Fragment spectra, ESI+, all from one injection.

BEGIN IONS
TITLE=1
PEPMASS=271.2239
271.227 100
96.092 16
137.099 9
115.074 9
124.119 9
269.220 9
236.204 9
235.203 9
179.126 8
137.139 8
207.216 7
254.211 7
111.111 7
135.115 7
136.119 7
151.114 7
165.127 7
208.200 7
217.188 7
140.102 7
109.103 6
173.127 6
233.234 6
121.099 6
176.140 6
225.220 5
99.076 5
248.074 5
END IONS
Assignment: Tentative composition C16H31O3+. A better scan would help confirm this. Observed at 357 s.

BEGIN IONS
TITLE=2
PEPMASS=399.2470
299.161 100 C12H28O6P+
399.247 58 C18H40O7P+ precursor
199.074 54
300.168 15
101.098 9
301.171 7
200.077 7
121.067 6
283.279 5
397.195 4
379.259 4
239.127 4
102.102 4
95.084 4
337.297 4
143.006 3
183.059 3
229.148 3
200.051 3
345.283 3
199.041 3
END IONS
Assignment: Likely Tri(butoxyethyl)phosphate, CCCCOCCOP(=O)(OCCOCCCC)OCCOCCCC (C18H39O7P, [M+H]+). Observed at 367 s.
Structure candidates for C18H39O7P [M+H]+, most likely first: 0.87 Tri(butoxyethyl)phosphate, CCCCOCCOP(=O)(OCCOCCCC)OCCOCCCC; 0.03 tris[2-(2-methylpropoxy)ethyl] phosphate, CC(C)COCCOP(=O)(OCCOCC(C)C)OCCOCC(C)C; 0.10 other

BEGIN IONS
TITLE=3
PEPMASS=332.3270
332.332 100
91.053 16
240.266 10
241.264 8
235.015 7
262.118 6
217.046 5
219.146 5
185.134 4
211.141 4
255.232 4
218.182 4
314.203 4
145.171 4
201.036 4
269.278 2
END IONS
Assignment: [M]+ of C23H42N; a weak lead is Benzyl-dimethyl-tetradecylammonium, CCCCCCCCCCCCCC[N+](C)(C)Cc1ccccc1 or something close to it. Observed at 371 s.

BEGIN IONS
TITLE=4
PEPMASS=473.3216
427.319 100 C28H43O3+ loss of CH2O2
455.311 61
471.294 54
381.315 48 C27H41O+ loss of C2H4O4
428.318 36
456.325 25
382.312 18
187.113 16 C13H15O+
457.328 13
340.277 12
321.212 10
325.247 10
419.375 9
339.271 9 C24H35O+
172.086 9
299.269 9
177.164 9 C13H21+
219.133 8
417.299 8 C26H41O4+ loss of C3H4O
325.302 8
123.045 8 C7H7O2+
173.137 8
191.169 7
181.132 7
231.178 7
345.203 7 C21H29O4+
458.323 7
135.122 7
END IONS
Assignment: Tentative composition C29H45O5+. Observed at 384 s.

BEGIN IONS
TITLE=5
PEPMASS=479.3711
461.363 100 C29H49O4+ loss of H2O
443.350 97 C29H47O3+ loss of 2 H2O
241.217 53 C15H29O2+
444.361 38
477.293 31
425.332 29
479.365 29
462.372 27
297.261 20
235.241 18 C17H31+
415.340 18 C24H47O5+ loss of C5H4
459.345 18
215.143 17 C15H19O+
100.076 16
243.143 16
419.350 16 C27H47O3+ loss of C2H4O2
401.340 15 C27H45O2+ loss of C2H6O3
228.176 15
403.328 14
171.080 14 C12H11O+
223.201 14
341.241 14
115.037 14
259.239 14
339.313 14
169.098 13
125.138 13
177.125 13
END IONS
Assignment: Tentative composition C29H51O5+. Observed at 385 s.

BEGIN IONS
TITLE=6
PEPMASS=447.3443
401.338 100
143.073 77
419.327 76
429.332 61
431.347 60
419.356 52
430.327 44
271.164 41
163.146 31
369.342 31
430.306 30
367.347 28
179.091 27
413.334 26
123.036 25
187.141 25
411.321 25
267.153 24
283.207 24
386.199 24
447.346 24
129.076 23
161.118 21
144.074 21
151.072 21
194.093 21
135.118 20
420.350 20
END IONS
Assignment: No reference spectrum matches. Tentative formulas, best first: C23H47N2O6+ (score 0.11, explains 59%). Losses from the precursor: CO to 419.356. Low-mass fragments fit 135.118 C10H15+. Observed at 386 s.

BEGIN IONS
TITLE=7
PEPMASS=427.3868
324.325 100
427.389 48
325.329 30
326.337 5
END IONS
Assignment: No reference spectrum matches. Tentative formulas, best first: C25H51N2O3+ (score 0.24, explains 35%). Observed at 387 s.

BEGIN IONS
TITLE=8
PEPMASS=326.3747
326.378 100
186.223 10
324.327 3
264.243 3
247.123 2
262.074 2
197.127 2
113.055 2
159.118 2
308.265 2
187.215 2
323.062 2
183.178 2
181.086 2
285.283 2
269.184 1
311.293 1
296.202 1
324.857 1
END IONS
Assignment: [M]+ of C22H48N; a weak lead is Didecyl-dimethylammonium, CCCCCCCCCC[N+](C)(C)CCCCCCCCCC or something close to it. Observed at 387 s.

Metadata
Species: Staphylococcus aureus
Mass spectrometer: maXis
Preparation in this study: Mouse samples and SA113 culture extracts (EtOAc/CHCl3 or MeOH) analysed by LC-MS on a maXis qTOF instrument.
Strain: SA113
Extract: methanol
Title: Staphylococcus aureus SA113 - Mice atopic dermatitis experiments
Tags: atopic dermatitis, Staphylococcus aureus
